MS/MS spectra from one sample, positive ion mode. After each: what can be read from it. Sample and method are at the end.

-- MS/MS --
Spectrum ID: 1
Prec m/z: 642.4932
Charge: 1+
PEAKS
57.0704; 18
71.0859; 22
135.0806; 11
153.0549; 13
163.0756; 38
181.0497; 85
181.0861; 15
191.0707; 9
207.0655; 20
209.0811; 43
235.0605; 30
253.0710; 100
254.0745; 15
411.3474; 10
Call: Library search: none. Formula: undetermined. Small ions: 153.0549 C8H9O3+, 135.0806 C9H11O+, 71.0859 C5H11+, 57.0704 C4H9+. RT 7.5 min.

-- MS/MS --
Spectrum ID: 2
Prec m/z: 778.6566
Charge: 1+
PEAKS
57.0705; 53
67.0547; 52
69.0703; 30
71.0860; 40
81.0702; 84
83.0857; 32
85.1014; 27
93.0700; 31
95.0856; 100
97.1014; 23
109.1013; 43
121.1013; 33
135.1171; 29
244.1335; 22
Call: Ion formula probably C47H88NO7+. (p = 0.52). RT 7.6 min.
Assigned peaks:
  244.1335 C15H18NO2+
  135.1171 C10H15+
  121.1013 C9H13+
  109.1013 C8H13+
  97.1014 C7H13+
  95.0856 C7H11+
  93.0700 C7H9+
  85.1014 C6H13+
  83.0857 C6H11+
  81.0702 C6H9+
  71.0860 C5H11+
  69.0703 C5H9+
  67.0547 C5H7+
  57.0705 C4H9+

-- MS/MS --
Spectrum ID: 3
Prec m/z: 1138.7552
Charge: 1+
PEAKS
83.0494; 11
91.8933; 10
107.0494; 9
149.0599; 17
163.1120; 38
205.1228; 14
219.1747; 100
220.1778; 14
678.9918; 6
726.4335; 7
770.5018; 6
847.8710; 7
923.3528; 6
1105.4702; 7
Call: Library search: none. Formula: undetermined. Small ions: 163.1120 C11H15O+, 107.0494 C7H7O+, 83.0494 C5H7O+. RT 7.6 min.

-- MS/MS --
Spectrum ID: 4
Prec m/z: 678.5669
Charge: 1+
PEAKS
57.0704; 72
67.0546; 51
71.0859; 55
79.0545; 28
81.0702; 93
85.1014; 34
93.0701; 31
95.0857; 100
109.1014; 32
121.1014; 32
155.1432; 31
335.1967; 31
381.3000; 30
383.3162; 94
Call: Ion formula probably C39H77NNaO6+. This ion alone may not settle the call. (p = 0.89). RT 7.6 min.
Assigned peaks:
  383.3162 C23H43O4+
  381.3000 C23H41O4+
  155.1432 C10H19O+
  121.1014 C9H13+
  109.1014 C8H13+
  95.0857 C7H11+
  93.0701 C7H9+
  85.1014 C6H13+
  81.0702 C6H9+
  79.0545 C6H7+
  71.0859 C5H11+
  67.0546 C5H7+
  57.0704 C4H9+

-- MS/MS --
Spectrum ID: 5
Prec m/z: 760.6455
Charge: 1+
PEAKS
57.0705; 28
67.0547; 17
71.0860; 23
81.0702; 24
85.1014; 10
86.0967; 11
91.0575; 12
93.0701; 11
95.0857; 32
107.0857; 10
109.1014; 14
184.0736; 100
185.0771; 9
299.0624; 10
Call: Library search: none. Formula: undetermined. Small ions: 109.1014 C8H13+, 107.0857 C8H11+, 95.0857 C7H11+, 93.0701 C7H9+, 86.0967 C5H12N+, 85.1014 C6H13+, 81.0702 C6H9+, 71.0860 C5H11+, 67.0547 C5H7+, 57.0705 C4H9+. RT 7.6 min.

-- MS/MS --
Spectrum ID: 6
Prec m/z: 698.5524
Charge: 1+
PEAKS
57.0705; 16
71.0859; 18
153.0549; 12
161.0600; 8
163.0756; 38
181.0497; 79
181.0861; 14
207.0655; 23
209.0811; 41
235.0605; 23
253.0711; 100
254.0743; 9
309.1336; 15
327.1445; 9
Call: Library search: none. Formula: undetermined. Small ions: 153.0549 C8H9O3+, 71.0859 C5H11+, 57.0705 C4H9+. RT 7.7 min.

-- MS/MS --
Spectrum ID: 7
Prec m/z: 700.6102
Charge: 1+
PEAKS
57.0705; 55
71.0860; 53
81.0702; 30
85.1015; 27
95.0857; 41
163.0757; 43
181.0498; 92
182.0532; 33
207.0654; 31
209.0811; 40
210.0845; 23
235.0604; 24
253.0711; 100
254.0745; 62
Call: Ion formula probably C41H82NO7+. A better scan would help confirm this. (p = 0.71). RT 7.7 min.
Assigned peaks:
  209.0811 C11H13O4+
  207.0654 C11H11O4+
  181.0498 C9H9O4+
  163.0757 C10H11O2+
  95.0857 C7H11+
  85.1015 C6H13+
  81.0702 C6H9+
  71.0860 C5H11+
  57.0705 C4H9+

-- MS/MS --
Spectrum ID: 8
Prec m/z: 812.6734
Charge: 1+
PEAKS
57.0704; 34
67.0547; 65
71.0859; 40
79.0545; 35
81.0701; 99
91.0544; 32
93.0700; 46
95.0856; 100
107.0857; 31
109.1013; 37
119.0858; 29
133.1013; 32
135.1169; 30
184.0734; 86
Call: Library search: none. Formula: undetermined. Small ions: 135.1169 C10H15+, 133.1013 C10H13+, 119.0858 C9H11+, 109.1013 C8H13+, 107.0857 C8H11+, 95.0856 C7H11+, 93.0700 C7H9+, 91.0544 C7H7+, 81.0701 C6H9+, 79.0545 C6H7+, 71.0859 C5H11+, 67.0547 C5H7+, 57.0704 C4H9+. RT 7.7 min.

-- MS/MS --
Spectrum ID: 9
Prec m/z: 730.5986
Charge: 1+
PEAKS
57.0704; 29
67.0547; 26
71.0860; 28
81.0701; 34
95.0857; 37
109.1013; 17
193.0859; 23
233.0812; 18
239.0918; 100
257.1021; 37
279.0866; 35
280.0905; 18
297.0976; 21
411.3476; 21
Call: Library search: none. Formula: undetermined. Small ions: 109.1013 C8H13+, 95.0857 C7H11+, 81.0701 C6H9+, 71.0860 C5H11+, 67.0547 C5H7+, 57.0704 C4H9+. RT 7.8 min.

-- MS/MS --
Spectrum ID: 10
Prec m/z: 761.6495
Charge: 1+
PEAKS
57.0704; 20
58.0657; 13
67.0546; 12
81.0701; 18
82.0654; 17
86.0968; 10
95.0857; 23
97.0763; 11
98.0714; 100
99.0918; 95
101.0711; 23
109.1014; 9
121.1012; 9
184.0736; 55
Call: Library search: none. Formula: undetermined. Small ions: 121.1012 C9H13+, 109.1014 C8H13+, 101.0711 C4H9N2O+, 99.0918 C5H11N2+, 98.0714 C4H8N3+, 97.0763 C5H9N2+, 95.0857 C7H11+, 86.0968 C5H12N+, 82.0654 C5H8N+, 81.0701 C6H9+, 67.0546 C5H7+, 58.0657 C3H8N+, 57.0704 C4H9+. RT 7.9 min.

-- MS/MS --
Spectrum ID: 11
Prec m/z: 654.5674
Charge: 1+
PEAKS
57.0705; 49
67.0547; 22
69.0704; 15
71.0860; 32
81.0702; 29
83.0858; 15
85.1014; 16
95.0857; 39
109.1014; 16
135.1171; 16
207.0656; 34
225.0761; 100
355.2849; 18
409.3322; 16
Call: Ion formula probably C39H76NO6+. RT 8.0 min.
Assigned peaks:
  409.3322 C25H45O4+
  355.2849 C21H39O4+
  225.0761 C11H13O5+
  207.0656 C11H11O4+
  135.1171 C10H15+
  109.1014 C8H13+
  95.0857 C7H11+
  85.1014 C6H13+
  83.0858 C6H11+
  81.0702 C6H9+
  71.0860 C5H11+
  69.0704 C5H9+
  67.0547 C5H7+
  57.0705 C4H9+

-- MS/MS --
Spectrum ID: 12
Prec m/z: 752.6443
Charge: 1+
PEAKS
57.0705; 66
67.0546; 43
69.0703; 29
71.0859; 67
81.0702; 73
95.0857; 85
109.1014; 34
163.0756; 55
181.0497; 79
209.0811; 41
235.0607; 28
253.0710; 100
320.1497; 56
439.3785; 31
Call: Ion formula probably C45H86NO7+. (p = 0.59). RT 8.1 min.
Assigned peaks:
  439.3785 C27H51O4+
  253.0710 C12H13O6+
  235.0607 C12H11O5+
  209.0811 C11H13O4+
  181.0497 C9H9O4+
  163.0756 C10H11O2+
  109.1014 C8H13+
  95.0857 C7H11+
  81.0702 C6H9+
  71.0859 C5H11+
  69.0703 C5H9+
  67.0546 C5H7+
  57.0705 C4H9+

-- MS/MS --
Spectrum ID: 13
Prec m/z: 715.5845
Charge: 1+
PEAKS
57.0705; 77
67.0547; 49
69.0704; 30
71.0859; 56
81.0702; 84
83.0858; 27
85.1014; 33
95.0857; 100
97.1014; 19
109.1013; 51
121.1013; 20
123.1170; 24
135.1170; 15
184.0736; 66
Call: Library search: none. Formula candidates: C40H79N2O8+ (100% of fragment height). If C40H79N2O8+: peaks explained: 135.1170 C10H15+, 123.1170 C9H15+, 121.1013 C9H13+, 109.1013 C8H13+, 97.1014 C7H13+, 95.0857 C7H11+, 85.1014 C6H13+, 83.0858 C6H11+, 81.0702 C6H9+, 71.0859 C5H11+, 69.0704 C5H9+, 67.0547 C5H7+, 57.0705 C4H9+. RT 8.1 min.

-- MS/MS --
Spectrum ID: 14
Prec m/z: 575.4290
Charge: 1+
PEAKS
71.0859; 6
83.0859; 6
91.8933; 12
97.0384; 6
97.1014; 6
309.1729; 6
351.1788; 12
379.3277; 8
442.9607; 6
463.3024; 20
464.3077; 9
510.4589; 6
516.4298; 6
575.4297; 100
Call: Ion formula probably C33H60NaO6+. RT 8.1 min.

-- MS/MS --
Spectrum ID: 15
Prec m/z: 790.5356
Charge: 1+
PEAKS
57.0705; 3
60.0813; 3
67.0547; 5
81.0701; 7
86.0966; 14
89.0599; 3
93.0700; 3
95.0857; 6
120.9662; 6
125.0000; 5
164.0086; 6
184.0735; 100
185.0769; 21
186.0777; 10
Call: Ion formula probably C45H77NO8P+. Likely class: Glycerophospholipids. (p = 0.86). RT 8.2 min.
Assigned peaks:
  184.0735 C5H15NO4P+
  125.0000 C2H6O4P+
  95.0857 C7H11+
  86.0966 C5H12N+
  81.0701 C6H9+
  67.0547 C5H7+

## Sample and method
Sample origin: Mus musculus
Acquired on: Q Exactive
Preparation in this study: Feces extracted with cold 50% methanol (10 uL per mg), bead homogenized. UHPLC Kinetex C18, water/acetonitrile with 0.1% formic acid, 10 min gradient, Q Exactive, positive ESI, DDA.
Method: C18 positive mode DDA Q Exactive
Data set: Maternal Infant Mouse Antibiotics
